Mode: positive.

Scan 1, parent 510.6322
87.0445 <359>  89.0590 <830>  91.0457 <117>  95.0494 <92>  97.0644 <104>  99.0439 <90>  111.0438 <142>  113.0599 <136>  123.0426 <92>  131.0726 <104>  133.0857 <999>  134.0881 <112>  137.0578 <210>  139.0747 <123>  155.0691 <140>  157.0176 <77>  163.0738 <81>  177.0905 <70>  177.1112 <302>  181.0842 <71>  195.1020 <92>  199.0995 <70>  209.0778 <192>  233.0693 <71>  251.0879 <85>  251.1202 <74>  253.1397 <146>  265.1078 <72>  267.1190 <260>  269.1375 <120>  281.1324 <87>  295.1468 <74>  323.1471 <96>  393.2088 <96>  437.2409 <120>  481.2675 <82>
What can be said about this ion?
Fragments with one fitting formula: 133.0857 C6H13O3+, 113.0599 C6H9O2+, 111.0438 C6H7O2+, 99.0439 C5H7O2+, 97.0644 C6H9O+, 95.0494 C6H7O+, 89.0590 C4H9O2+, 87.0445 C4H7O2+. RT = 4.6 min

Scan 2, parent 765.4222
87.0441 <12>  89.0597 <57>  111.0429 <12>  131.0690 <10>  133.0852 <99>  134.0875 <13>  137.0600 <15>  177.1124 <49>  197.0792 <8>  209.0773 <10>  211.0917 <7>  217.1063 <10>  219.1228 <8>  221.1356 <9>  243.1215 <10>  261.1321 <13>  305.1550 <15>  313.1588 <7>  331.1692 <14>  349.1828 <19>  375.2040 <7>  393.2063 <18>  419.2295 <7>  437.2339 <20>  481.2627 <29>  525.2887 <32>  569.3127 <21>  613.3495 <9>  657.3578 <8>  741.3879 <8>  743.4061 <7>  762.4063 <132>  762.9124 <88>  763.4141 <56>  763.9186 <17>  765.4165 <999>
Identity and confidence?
Fragments with one fitting formula: 89.0597 C4H9O2+, 87.0441 C4H7O2+. RT = 4.6 min

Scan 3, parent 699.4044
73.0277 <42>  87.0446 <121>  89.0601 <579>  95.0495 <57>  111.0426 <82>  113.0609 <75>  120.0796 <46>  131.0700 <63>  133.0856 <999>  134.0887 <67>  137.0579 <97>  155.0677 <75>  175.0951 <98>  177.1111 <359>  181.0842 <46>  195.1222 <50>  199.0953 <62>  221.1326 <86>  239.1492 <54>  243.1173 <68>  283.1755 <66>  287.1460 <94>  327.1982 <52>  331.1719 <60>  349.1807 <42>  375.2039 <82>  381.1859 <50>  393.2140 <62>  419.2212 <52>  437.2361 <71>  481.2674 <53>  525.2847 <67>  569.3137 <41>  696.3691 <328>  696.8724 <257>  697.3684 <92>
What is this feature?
Fragments with one fitting formula: 133.0856 C6H13O3+, 131.0700 C6H11O3+, 95.0495 C6H7O+, 89.0601 C4H9O2+, 87.0446 C4H7O2+. RT = 4.5 min

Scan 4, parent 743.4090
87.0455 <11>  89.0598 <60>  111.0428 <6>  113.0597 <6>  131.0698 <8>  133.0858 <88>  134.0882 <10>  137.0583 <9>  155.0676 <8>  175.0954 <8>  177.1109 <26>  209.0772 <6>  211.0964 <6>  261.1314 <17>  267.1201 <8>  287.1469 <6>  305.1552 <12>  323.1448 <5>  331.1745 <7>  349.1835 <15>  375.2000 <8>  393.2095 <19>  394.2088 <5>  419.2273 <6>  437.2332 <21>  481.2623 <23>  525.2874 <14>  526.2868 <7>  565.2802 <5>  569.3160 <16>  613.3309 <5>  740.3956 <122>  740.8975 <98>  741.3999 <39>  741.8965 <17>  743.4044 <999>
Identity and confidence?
Fragments with one fitting formula: 133.0858 C6H13O3+, 131.0698 C6H11O3+, 89.0598 C4H9O2+. RT = 4.5 min

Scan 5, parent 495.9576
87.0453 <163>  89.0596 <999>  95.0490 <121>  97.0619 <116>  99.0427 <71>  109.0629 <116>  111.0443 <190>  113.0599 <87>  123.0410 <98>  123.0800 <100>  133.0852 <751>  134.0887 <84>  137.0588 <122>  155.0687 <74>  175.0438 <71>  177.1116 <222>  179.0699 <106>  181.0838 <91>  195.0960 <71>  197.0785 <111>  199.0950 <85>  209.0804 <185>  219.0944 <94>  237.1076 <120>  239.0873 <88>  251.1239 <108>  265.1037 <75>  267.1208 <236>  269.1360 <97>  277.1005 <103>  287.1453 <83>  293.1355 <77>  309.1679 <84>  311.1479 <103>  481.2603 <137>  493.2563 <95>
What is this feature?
Fragments with one fitting formula: 113.0599 C6H9O2+, 111.0443 C6H7O2+, 95.0490 C6H7O+, 89.0596 C4H9O2+. RT = 4.6 min

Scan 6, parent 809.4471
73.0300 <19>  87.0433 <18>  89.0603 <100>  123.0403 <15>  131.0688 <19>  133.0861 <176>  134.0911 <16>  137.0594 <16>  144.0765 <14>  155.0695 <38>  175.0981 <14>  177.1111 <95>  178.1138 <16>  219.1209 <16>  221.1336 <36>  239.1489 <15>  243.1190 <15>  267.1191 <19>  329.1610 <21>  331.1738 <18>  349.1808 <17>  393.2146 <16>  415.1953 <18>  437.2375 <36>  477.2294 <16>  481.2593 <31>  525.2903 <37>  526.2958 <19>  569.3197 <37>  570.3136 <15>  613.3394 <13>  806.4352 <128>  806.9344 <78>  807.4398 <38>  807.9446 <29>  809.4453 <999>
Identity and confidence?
Fragments with one fitting formula: 144.0765 C5H10N3O2+, 133.0861 C6H13O3+, 87.0433 C4H7O2+. RT = 4.7 min

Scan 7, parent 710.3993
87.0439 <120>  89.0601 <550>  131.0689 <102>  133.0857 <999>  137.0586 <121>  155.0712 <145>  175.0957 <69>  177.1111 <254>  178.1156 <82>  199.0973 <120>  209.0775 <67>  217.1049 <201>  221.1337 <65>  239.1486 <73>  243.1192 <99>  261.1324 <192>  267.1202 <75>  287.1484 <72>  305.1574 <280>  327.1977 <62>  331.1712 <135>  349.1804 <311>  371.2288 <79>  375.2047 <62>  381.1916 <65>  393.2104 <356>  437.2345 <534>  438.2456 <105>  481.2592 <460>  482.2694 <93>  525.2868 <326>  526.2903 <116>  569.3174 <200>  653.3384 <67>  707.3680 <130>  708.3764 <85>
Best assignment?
Fragments with one fitting formula: 133.0857 C6H13O3+, 89.0601 C4H9O2+, 87.0439 C4H7O2+. RT = 4.5 min

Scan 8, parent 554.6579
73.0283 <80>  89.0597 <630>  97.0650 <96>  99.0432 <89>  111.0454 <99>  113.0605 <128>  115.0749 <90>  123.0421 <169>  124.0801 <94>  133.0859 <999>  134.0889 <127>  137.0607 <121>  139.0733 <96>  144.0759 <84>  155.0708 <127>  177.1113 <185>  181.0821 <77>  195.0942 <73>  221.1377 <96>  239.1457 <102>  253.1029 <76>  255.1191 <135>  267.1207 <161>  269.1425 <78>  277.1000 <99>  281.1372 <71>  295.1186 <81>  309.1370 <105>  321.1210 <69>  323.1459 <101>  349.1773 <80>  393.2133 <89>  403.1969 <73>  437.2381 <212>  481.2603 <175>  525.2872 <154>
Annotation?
Fragments with one fitting formula: 144.0759 C5H10N3O2+, 133.0859 C6H13O3+, 97.0650 C6H9O+, 89.0597 C4H9O2+, 73.0283 C3H5O2+. RT = 4.7 min

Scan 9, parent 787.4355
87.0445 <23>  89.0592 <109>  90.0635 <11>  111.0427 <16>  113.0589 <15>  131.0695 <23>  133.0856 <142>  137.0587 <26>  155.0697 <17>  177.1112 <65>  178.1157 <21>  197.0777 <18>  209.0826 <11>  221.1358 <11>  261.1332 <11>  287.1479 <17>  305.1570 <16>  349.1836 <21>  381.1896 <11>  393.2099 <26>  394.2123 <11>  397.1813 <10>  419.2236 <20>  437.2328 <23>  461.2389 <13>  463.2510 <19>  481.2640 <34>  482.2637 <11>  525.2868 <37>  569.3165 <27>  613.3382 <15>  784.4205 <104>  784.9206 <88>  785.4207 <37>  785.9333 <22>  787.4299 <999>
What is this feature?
Fragments with one fitting formula: 155.0697 C8H11O3+, 133.0856 C6H13O3+, 89.0592 C4H9O2+, 87.0445 C4H7O2+. RT = 4.6 min

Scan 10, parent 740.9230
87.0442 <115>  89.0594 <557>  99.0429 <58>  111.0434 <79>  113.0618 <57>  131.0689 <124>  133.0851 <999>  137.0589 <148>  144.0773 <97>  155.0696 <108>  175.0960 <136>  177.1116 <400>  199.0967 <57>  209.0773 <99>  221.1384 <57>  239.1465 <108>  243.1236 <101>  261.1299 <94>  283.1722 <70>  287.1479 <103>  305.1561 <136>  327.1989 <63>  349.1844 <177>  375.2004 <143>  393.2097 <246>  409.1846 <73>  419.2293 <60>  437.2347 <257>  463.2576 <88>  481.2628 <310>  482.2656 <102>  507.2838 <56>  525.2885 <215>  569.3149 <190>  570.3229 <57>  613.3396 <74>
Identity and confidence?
Fragments with one fitting formula: 89.0594 C4H9O2+, 87.0442 C4H7O2+. RT = 4.6 min

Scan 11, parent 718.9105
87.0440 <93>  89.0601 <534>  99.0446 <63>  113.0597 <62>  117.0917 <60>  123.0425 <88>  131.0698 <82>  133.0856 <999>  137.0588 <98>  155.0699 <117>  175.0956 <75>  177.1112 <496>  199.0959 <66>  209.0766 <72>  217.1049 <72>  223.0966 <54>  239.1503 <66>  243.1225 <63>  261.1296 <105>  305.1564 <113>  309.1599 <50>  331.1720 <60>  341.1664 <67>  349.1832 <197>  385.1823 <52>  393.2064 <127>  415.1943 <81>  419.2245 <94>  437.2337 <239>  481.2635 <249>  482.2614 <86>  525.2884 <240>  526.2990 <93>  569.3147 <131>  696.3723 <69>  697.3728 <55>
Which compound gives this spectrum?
Fragments with one fitting formula: 155.0699 C8H11O3+, 133.0856 C6H13O3+, 131.0698 C6H11O3+, 113.0597 C6H9O2+, 99.0446 C5H7O2+, 89.0601 C4H9O2+, 87.0440 C4H7O2+. RT = 4.5 min

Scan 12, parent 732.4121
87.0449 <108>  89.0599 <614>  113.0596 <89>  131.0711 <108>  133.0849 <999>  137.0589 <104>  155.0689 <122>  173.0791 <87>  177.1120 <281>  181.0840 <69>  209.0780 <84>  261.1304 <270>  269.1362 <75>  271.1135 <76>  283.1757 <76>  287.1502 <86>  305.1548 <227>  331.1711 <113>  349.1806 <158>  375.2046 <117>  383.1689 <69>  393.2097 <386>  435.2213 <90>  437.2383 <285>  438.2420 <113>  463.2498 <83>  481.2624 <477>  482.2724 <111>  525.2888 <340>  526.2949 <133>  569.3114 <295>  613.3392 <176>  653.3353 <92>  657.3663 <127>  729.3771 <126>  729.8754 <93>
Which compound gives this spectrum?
Fragments with one fitting formula: 113.0596 C6H9O2+, 89.0599 C4H9O2+. RT = 4.6 min

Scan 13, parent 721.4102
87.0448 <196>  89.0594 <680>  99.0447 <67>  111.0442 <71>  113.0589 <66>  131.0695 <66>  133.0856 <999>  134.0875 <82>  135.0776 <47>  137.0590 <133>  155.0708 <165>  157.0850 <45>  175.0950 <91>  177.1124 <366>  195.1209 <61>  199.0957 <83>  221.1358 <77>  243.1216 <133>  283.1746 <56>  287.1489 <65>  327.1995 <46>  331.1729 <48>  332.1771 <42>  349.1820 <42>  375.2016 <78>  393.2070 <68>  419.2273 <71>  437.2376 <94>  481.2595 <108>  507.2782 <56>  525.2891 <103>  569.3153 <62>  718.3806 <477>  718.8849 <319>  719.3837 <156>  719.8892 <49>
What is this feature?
Fragments with one fitting formula: 133.0856 C6H13O3+, 111.0442 C6H7O2+, 89.0594 C4H9O2+. RT = 4.5 min

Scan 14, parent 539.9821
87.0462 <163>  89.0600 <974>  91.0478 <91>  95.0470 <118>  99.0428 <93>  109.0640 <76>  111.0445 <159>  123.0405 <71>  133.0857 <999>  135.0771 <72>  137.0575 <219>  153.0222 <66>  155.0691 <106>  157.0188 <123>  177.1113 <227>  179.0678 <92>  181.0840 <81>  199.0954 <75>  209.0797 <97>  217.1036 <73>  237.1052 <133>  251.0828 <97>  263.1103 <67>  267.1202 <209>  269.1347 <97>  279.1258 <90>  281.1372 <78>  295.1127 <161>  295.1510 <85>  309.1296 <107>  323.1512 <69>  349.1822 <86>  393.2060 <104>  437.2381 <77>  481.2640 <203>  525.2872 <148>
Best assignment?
Fragments with one fitting formula: 133.0857 C6H13O3+, 111.0445 C6H7O2+, 89.0600 C4H9O2+. RT = 4.7 min

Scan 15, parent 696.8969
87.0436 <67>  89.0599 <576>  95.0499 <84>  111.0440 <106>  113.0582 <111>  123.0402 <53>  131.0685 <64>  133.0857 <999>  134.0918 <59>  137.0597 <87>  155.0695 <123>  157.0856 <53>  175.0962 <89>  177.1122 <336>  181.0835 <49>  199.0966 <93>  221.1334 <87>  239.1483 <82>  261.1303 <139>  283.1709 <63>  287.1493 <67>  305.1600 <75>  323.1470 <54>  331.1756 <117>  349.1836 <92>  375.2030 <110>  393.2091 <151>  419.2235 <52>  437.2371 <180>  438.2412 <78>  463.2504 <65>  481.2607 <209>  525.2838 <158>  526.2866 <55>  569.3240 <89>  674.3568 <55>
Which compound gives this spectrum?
Fragments with one fitting formula: 157.0856 C8H13O3+, 133.0857 C6H13O3+, 111.0440 C6H7O2+, 89.0599 C4H9O2+, 87.0436 C4H7O2+. RT = 4.5 min

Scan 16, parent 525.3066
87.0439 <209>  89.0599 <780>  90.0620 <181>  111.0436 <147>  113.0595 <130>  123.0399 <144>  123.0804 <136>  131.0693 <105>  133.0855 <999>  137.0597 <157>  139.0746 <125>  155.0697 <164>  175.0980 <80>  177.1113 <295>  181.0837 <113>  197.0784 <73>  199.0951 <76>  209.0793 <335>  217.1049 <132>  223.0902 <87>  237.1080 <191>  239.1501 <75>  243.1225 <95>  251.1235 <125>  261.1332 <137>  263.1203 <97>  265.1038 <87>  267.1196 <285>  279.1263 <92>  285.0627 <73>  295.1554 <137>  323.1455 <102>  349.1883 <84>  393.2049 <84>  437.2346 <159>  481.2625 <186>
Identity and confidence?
Fragments with one fitting formula: 133.0855 C6H13O3+, 113.0595 C6H9O2+, 111.0436 C6H7O2+, 89.0599 C4H9O2+, 87.0439 C4H7O2+. RT = 4.6 min

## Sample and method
Source given for the study: Homo sapiens
MS platform: maXis
Study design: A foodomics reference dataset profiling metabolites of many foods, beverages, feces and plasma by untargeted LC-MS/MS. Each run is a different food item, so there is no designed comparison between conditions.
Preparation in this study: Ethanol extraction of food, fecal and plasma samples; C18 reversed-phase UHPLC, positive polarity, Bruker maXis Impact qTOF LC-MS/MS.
Extract: ethanol
Method: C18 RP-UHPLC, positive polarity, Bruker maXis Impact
Dataset: CIAO C18-LC-MS/MS Positive Polarity
Accession: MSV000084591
